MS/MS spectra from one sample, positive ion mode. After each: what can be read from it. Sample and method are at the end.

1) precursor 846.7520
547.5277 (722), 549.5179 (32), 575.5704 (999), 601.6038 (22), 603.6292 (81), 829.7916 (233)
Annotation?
Ion formula probably C53H100NO6+. This scan alone may not settle the call. Some main peaks are unassigned, so the spectrum may be mixed. Observed at 1620 s.

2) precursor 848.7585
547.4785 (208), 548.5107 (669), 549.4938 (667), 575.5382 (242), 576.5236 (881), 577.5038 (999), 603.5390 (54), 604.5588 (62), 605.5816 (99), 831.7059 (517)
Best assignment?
Ion formula probably C53H100NO6+. The selected precursor is its M+2 isotope peak. Observed at 1621 s.

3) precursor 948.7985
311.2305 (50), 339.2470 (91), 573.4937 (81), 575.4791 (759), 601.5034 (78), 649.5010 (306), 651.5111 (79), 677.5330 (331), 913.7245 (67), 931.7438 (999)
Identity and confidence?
Ion formula probably C61H106NO6+. Observed at 1621 s.

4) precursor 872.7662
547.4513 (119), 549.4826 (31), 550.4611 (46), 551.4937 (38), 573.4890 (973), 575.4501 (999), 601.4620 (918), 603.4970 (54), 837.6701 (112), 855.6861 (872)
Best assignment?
Ion formula probably C55H102NO6+. Some main peaks are unassigned, so the spectrum may be mixed. Observed at 1623 s.

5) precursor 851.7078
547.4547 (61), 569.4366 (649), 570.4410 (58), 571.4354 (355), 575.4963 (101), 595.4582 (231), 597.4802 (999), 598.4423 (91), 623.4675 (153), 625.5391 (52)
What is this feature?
Composition C53H96NaO6+; not identified further. This scan alone may not settle the call. Observed at 1625 s.

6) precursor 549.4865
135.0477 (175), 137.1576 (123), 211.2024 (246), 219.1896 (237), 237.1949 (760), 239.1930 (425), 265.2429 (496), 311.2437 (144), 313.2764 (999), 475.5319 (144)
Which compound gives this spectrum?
Composition C35H65O4+; not identified further. This scan alone may not settle the call. Observed at 1625 s.

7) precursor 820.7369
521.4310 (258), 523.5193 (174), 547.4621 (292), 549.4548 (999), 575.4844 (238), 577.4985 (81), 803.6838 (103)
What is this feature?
Ion formula probably C51H98NO6+. This scan alone may not settle the call. Observed at 1627 s.

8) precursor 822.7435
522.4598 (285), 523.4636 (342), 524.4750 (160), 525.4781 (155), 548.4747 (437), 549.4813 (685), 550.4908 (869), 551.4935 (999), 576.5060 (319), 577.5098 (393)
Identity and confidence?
Ion formula probably C51H98NO6+. The selected precursor is its M+2 isotope peak. Observed at 1627 s.

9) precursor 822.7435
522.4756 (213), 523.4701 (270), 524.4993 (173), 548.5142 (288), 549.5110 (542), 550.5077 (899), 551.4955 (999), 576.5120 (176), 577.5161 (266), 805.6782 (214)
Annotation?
Ion formula probably C51H98NO6+. The selected precursor is its M+2 isotope peak. Observed at 1628 s.

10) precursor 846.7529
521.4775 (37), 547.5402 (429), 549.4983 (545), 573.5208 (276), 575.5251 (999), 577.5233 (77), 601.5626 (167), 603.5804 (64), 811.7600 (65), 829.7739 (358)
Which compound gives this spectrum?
Ion formula probably C53H100NO6+. Observed at 1629 s.

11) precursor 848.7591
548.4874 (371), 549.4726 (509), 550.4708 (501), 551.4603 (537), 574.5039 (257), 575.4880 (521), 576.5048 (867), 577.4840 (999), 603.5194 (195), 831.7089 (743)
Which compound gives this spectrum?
Ion formula probably C53H100NO6+. The selected precursor is its M+2 isotope peak. Observed at 1630 s.

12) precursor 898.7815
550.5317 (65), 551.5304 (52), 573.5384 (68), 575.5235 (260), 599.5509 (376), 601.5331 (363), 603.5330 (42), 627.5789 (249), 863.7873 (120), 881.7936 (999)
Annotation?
Composition C57H104NO6+; not identified further. This scan alone may not settle the call. Observed at 1630 s.

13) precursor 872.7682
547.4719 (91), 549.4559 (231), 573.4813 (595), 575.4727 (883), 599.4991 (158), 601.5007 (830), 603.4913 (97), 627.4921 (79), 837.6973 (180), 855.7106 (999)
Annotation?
Composition C55H102NO6+; not identified further. Observed at 1631 s.

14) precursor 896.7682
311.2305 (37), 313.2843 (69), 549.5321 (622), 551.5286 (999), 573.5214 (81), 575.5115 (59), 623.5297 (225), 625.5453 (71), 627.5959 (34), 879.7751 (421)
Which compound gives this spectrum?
Composition C57H102NO6+; not identified further. This scan alone may not settle the call. Observed at 1632 s.

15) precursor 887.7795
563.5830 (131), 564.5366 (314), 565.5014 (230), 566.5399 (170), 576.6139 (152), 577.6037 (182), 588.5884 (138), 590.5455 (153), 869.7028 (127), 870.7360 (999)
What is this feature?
Ion formula probably C55H103N2O6+. Another ion of the same compound would help confirm this. Observed at 1632 s.

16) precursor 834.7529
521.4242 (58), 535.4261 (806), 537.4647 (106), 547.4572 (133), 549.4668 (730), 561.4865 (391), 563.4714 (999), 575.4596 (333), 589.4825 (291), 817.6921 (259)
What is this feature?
Composition C52H100NO6+; not identified further. Observed at 1634 s.

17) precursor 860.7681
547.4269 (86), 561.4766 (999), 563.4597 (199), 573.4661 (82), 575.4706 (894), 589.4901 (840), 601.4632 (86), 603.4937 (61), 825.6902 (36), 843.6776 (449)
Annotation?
Ion formula probably C54H102NO6+. Observed at 1635 s.

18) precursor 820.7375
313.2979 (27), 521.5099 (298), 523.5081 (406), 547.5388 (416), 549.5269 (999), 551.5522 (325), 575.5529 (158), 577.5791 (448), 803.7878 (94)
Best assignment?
Ion formula probably C51H98NO6+. Observed at 1636 s.

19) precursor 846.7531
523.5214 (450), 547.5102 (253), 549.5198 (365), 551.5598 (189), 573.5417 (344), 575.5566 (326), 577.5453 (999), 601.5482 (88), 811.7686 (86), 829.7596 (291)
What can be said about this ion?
Ion formula probably C53H100NO6+. Observed at 1638 s.

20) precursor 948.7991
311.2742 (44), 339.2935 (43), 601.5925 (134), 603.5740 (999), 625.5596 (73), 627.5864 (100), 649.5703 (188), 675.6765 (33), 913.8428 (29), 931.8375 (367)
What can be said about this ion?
Ion formula probably C61H106NO6+. Class: Glycerolipids. Observed at 1639 s.

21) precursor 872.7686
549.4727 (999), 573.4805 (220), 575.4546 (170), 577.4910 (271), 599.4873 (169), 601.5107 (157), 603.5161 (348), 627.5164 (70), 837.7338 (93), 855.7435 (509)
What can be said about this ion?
Losses from the precursor: NH3 to 855.7435. Composition C55H102NO6+; not identified further. Observed at 1640 s.

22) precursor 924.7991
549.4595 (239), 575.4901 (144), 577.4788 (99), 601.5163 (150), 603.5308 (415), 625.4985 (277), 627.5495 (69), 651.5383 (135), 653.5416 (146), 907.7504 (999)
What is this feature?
Composition C59H106NO6+; not identified further. This scan alone may not settle the call. Some main peaks are unassigned, so the spectrum may be mixed. Observed at 1643 s.

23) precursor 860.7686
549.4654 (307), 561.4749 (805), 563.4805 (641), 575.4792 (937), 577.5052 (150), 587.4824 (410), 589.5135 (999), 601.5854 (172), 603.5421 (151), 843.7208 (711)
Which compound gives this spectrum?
Composition C54H102NO6+; not identified further. Some main peaks are unassigned, so the spectrum may be mixed. Observed at 1643 s.

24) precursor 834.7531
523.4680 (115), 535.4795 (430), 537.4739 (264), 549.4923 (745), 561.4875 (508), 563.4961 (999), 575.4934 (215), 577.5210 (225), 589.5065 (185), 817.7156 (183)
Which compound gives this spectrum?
Composition C52H100NO6+; not identified further. Observed at 1643 s.

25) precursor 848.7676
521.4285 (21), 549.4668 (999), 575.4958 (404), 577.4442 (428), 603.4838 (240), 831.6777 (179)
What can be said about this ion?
Ion formula probably C53H102NO6+. Some main peaks are unassigned, so the spectrum may be mixed. Observed at 1645 s.

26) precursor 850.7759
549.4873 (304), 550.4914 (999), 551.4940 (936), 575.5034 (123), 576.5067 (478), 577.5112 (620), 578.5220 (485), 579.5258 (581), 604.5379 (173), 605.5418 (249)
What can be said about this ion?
Ion formula probably C53H102NO6+. The selected precursor is its M+2 isotope peak. Observed at 1647 s.

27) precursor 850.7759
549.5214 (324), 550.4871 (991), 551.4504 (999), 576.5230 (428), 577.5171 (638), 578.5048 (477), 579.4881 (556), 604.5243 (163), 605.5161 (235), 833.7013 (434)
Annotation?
Ion formula probably C53H102NO6+. The selected precursor is its M+2 isotope peak. Observed at 1648 s.

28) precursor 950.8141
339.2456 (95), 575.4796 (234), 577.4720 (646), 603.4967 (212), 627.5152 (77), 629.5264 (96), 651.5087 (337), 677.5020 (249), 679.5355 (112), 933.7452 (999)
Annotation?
Ion formula probably C61H108NO6+. Some main peaks are unassigned, so the spectrum may be mixed. Observed at 1649 s.

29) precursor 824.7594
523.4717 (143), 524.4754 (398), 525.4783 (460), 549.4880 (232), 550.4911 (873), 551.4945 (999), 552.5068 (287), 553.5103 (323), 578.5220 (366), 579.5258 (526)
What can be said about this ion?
Composition C51H100NO6+; not identified further. The selected precursor is its M+2 isotope peak. Observed at 1650 s.

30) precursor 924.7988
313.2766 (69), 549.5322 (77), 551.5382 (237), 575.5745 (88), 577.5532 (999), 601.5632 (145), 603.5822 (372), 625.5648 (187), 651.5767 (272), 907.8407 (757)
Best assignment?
Ion formula probably C59H106NO6+. Observed at 1652 s.

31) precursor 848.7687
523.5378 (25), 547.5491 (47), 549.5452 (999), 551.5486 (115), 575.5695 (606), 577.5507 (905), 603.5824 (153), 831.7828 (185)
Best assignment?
Composition C53H102NO6+; not identified further. This scan alone may not settle the call. Observed at 1653 s.

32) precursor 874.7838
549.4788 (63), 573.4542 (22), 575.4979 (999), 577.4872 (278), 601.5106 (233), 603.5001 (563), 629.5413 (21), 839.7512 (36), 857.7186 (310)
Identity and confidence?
Composition C55H104NO6+; not identified further. Observed at 1654 s.

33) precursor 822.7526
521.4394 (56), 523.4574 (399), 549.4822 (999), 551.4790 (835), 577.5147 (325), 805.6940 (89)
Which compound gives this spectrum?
Composition C51H100NO6+; not identified further. Some main peaks are unassigned, so the spectrum may be mixed. Observed at 1656 s.

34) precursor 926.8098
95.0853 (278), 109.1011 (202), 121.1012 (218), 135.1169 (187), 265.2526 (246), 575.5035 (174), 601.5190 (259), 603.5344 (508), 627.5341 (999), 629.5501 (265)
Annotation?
Ion formula probably C59H108NO6+. Observed at 1656 s.

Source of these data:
Species: Homo sapiens
MS platform: LTQ Orbitrap Velos
Sample: strain: Huh7 cell line; time: 24 h post infection; treatment: mock infection; method: positive ion mode lipidomics, LC-MS/MS; material: cultured cells (lipid extract)
Study: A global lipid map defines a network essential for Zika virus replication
Tags: lipidomics, Zika virus
